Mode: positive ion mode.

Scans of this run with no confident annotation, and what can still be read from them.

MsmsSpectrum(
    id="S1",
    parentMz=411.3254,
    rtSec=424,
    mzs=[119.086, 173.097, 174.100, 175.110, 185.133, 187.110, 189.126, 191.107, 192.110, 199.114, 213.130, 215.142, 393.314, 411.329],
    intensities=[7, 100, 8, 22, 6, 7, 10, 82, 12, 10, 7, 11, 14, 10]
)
C28H43O2+; most likely C28H42O2 as [M+H]+. No structure assigned. A better scan would help confirm this. Estimated probability 0.73.
Chance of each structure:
C=C(CCC(C)C1CCC2C3=C(CCC21C)C1(C)CCC(O)CC1=CC3=O)C(C)C as [M+H]+ (in silico): 11%
Ergosterol peroxide, CC(C)C(C)C=CC(C)C1CCC2C1(C)CCC1C23C=CC2(CC(O)CCC12C)OO3 as [M+H-H2O]+: 6%
other: 83%
Assigned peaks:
119.086 C9H11+
173.097 C12H13O+
185.133 C14H17+
191.107 C12H15O2+
411.329 C28H43O2+ (precursor)

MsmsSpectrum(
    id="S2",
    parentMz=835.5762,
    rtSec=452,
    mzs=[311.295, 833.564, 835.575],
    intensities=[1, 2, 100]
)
Composition C42H84NaO14+; not identified further. This ion alone may not settle the call.

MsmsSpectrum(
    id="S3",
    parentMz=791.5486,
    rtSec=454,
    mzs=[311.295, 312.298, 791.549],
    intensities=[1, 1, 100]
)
Tentatively CCCCCCCCCCCCCCCCCC(=O)OCCOCCOCCOCCOCCOCCOCCOCCOCCOCCOCCO or a related isomer (C40H80O13, [M+Na]+). This ion alone may not settle the call. Estimated probability 0.57.
Assigned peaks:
311.295 C20H39O2+
791.549 C40H80NaO13+ (precursor)
